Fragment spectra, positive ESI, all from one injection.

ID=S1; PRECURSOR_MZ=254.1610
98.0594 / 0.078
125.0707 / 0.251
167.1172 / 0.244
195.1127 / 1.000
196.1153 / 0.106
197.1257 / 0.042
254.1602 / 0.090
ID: [M+H]+ of C11H19N5O2; a weak lead is Verpacamide A, NC(N)=NCCCC1NC(=O)C2CCCN2C1=O or something close to it. Class: Carboxylic acids and derivatives. Retention 0.5 min.
Possible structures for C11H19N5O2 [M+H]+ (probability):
- Verpacamide A, NC(N)=NCCCC1NC(=O)C2CCCN2C1=O, p=0.68
- not listed, p=0.32
Fragment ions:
- 98.0594 C5H8NO+
- 125.0707 C6H9N2O+
- 167.1172 C9H15N2O+
- 195.1127 C10H15N2O2+
- 254.1602 precursor

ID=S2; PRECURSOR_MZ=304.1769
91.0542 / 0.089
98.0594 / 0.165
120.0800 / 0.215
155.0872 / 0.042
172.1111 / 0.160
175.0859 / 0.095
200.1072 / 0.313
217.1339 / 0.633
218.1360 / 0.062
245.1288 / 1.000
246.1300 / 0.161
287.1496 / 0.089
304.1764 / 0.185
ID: Composition C15H22N5O2+; not identified further. Retention 0.9 min.
Fragment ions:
- 91.0542 C7H7+
- 98.0594 C5H8NO+
- 120.0800 C8H10N+
- 172.1111 C12H14N+
- 175.0859 C10H11N2O+
- 200.1072 C13H14NO+
- 217.1339 C13H17N2O+
- 287.1496 C15H19N4O2+
- 304.1764 precursor

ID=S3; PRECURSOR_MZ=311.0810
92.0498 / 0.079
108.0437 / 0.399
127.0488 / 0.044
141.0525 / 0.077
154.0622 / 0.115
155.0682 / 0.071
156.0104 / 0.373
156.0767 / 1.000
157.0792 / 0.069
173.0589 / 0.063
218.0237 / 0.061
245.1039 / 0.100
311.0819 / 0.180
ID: Likely Sulfadimethoxine, COc1cc(NS(=O)(=O)c2ccc(N)cc2)nc(OC)n1 (C12H14N4O4S, [M+H]+). Retention 4.4 min.
Possible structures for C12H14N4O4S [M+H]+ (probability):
- Sulfadimethoxine, COc1cc(NS(=O)(=O)c2ccc(N)cc2)nc(OC)n1, p=0.79
- sulphamoprine, COc1cc(OC)nc(NS(=O)(=O)c2ccc(N)cc2)n1, p=0.09
- Sulfadoxine, COc1ncnc(NS(=O)(=O)c2ccc(N)cc2)c1OC, p=0.05
- not listed, p=0.07
Fragment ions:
- 92.0498 C6H6N+ (piece *c1ccc(N)cc1)
- 108.0437 C6H6NO+
- 154.0622 C8H10O3+•
- 156.0104 C6H6NO2S+ (piece *S(=O)(=O)c1ccc(N)cc1)
- 156.0767 C6H10N3O2+ (piece *Nc1cc(OC)nc(OC)n1)
- 311.0819 precursor

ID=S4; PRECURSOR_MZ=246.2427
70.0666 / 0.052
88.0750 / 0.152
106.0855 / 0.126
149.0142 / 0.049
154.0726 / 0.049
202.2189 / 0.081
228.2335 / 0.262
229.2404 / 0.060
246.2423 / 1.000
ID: Composition C14H32NO2+; not identified further. A better scan would help confirm this. Retention 5.1 min.

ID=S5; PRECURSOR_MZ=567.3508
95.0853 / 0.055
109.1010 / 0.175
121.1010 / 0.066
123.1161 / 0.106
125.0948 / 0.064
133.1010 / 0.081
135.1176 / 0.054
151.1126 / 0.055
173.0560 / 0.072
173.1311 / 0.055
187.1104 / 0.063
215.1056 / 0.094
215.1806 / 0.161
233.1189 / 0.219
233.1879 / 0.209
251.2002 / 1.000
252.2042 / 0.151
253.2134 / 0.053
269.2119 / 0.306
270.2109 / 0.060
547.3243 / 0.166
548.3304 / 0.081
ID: Tentative composition C31H51O9+. This ion alone may not settle the call. Retention 5.8 min.
Fragment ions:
- 95.0853 C7H11+
- 109.1010 C8H13+
- 121.1010 C9H13+
- 123.1161 C9H15+
- 133.1010 C10H13+
- 173.1311 C13H17+
- 187.1104 C13H15O+
- 215.1056 C14H15O2+
- 251.2002 C16H27O2+

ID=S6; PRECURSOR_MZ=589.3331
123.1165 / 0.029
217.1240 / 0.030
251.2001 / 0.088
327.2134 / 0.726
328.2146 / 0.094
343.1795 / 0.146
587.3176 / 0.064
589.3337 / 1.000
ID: [M+Na]+ of C31H50O9; a weak lead is CC1(CO)C2CC3(C(C=O)CCC13)C(OC(=O)CCCCCCCC(O)C(O)CCCCCCO)C=C2C(=O)O or something close to it. Retention 5.8 min.
Possible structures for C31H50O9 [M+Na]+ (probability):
- CC1(CO)C2CC3(C(C=O)CCC13)C(OC(=O)CCCCCCCC(O)C(O)CCCCCCO)C=C2C(=O)O, p=0.53
- not listed, p=0.47
Fragment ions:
- 123.1165 C9H15+
- 251.2001 C16H27O2+
- 327.2134 C16H32NaO5+
- 589.3337 precursor

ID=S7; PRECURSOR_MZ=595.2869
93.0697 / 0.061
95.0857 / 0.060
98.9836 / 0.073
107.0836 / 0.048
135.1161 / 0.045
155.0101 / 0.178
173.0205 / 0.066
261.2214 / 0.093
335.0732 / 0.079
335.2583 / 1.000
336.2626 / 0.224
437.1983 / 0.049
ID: Probably LPI 18:3, C27H47O12P, as [M+H]+. Retention 6.3 min.
Fragment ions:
- 93.0697 C7H9+
- 95.0857 C7H11+
- 98.9836 H4O4P+
- 135.1161 C10H15+
- 155.0101 C3H8O5P+
- 173.0205 C3H10O6P+
- 261.2214 C18H29O+
- 335.0732 C9H20O11P+
- 335.2583 C21H35O3+

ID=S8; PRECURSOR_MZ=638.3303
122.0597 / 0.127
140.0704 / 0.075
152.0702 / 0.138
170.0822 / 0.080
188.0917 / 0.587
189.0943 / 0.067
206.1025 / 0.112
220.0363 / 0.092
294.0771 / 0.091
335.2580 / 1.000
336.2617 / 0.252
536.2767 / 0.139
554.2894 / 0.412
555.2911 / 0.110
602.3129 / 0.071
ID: [M+H]+ of C29H52NO12P; a weak lead is Hexosyl LPE 18:3, CCC=CCC=CCC=CCCCCCCCC(=O)OC(CO)COP(=O)(O)OCCNC1OC(CO)C(O)C(O)C1O or something close to it. Retention 6.3 min.
Possible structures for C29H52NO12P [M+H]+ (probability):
- Hexosyl LPE 18:3, CCC=CCC=CCC=CCCCCCCCC(=O)OC(CO)COP(=O)(O)OCCNC1OC(CO)C(O)C(O)C1O, p=0.19
- CCC=CCC=CCC=CCCCCCCCC(=O)OCC(O)COP(=O)(O)OCCNCC1(O)OCC(O)C(O)C1O (in silico), p=0.07
- CCC=CCC=CCC=CCCCCCCCC(=O)OC(CO)COP(=O)(O)OCCNCC1(O)OCC(O)C(O)C1O (in silico), p=0.04
- not listed, p=0.70
Fragment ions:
- 122.0597 C7H8NO+
- 140.0704 C7H10NO2+
- 152.0702 C8H10NO2+
- 188.0917 C8H14NO4+
- 206.1025 C8H16NO5+
- 220.0363 C7H11NO5P+
- 335.2580 C21H35O3+
- 536.2767 C28H43NO7P+

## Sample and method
Source given for the study: food metagenome
Instrument: maXis
Study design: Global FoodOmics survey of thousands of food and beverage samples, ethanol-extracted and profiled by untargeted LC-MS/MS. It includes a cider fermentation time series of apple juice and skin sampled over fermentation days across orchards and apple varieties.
Material: food
Method: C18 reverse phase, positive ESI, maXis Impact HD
Extract: ethanol-water
Data set: GFOP - Food - Plate1-26;28
Repository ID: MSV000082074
